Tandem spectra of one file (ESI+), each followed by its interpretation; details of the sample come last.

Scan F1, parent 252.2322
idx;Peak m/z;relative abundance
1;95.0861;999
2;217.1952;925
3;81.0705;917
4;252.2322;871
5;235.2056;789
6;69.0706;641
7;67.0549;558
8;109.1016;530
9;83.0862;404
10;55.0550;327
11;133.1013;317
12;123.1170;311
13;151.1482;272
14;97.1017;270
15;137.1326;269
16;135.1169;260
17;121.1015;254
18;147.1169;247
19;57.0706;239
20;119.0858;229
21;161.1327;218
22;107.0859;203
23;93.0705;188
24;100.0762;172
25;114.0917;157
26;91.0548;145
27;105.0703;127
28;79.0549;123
A weak lead: FA 16:2 amide, C16H29NO, [M+H]+. (p = 0.54). CE 30.
Assigned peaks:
  m/z 252.2322 C16H30NO+ precursor
  m/z 235.2056 C16H27O+ loss of NH3
  m/z 217.1952 C16H25+ loss of H2O + NH3
  m/z 151.1482 C11H19+ loss of C5H11NO
  m/z 137.1326 C10H17+ loss of C6H13NO
  m/z 135.1169 C10H15+ loss of C6H15NO
  m/z 133.1013 C10H13+ loss of C6H17NO
  m/z 123.1170 C9H15+ loss of C7H15NO
  m/z 121.1015 C9H13+ loss of C7H17NO
  m/z 119.0858 C9H11+ loss of C7H19NO
  m/z 114.0917 C6H12NO+ loss of C10H18
  m/z 109.1016 C8H13+ loss of C8H17NO
  m/z 107.0859 C8H11+ loss of C8H19NO
  m/z 105.0703 C8H9+ loss of C8H21NO
  m/z 100.0762 C5H10NO+ loss of C11H20
  m/z 97.1017 C7H13+ loss of C9H17NO
  m/z 95.0861 C7H11+ loss of C9H19NO
  m/z 93.0705 C7H9+ loss of C9H21NO
  m/z 91.0548 C7H7+ loss of C9H23NO
  m/z 83.0862 C6H11+ loss of C10H19NO
  m/z 81.0705 C6H9+ loss of C10H21NO
  m/z 79.0549 C6H7+ loss of C10H23NO
  m/z 69.0706 C5H9+ loss of C11H21NO
  m/z 67.0549 C5H7+ loss of C11H23NO
  m/z 57.0706 C4H9+ loss of C12H21NO
  m/z 55.0550 C4H7+ loss of C12H23NO

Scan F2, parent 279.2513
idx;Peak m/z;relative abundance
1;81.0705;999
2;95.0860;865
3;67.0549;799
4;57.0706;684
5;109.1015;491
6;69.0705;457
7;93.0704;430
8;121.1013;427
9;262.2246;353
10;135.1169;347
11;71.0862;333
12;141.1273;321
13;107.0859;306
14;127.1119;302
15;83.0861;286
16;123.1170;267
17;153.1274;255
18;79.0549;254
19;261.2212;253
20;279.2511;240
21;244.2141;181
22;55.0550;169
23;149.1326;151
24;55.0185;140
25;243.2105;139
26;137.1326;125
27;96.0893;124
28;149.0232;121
Tentative composition C18H32NO+. What was isolated is the M+1 isotope of that ion. (p = 0.89). CE 30.

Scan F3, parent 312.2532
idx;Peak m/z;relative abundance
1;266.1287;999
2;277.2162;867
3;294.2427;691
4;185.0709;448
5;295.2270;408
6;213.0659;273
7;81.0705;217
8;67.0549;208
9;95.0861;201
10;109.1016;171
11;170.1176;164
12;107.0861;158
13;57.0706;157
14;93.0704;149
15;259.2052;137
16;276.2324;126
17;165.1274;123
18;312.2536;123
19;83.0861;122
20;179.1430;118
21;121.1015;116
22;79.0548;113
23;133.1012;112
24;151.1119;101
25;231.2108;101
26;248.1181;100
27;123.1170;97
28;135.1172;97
Ion formula C18H34NO3+; adduct and structure open. (p = 1.00). CE 30.
Assigned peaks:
  m/z 312.2536 C18H34NO3+ precursor
  m/z 295.2270 C18H31O3+ loss of NH3
  m/z 294.2427 C18H32NO2+ loss of H2O
  m/z 277.2162 C18H29O2+ loss of H2O + NH3
  m/z 276.2324 C18H30NO+ loss of 2 H2O
  m/z 259.2052 C18H27O+ loss of 2 H2O + NH3
  m/z 231.2108 C17H27+ loss of CH7NO3
  m/z 179.1430 C12H19O+ loss of C6H15NO2
  m/z 170.1176 C9H16NO2+ loss of C9H18O
  m/z 165.1274 C11H17O+ loss of C7H17NO2
  m/z 151.1119 C10H15O+ loss of C8H19NO2
  m/z 135.1172 C10H15+ loss of C8H19NO3
  m/z 133.1012 C10H13+ loss of C8H21NO3
  m/z 123.1170 C9H15+ loss of C9H19NO3
  m/z 121.1015 C9H13+ loss of C9H21NO3
  m/z 109.1016 C8H13+
  m/z 107.0861 C8H11+
  m/z 95.0861 C7H11+
  m/z 93.0704 C7H9+
  m/z 83.0861 C6H11+
  m/z 81.0705 C6H9+
  m/z 79.0548 C6H7+
  m/z 67.0549 C5H7+
  m/z 57.0706 C4H9+
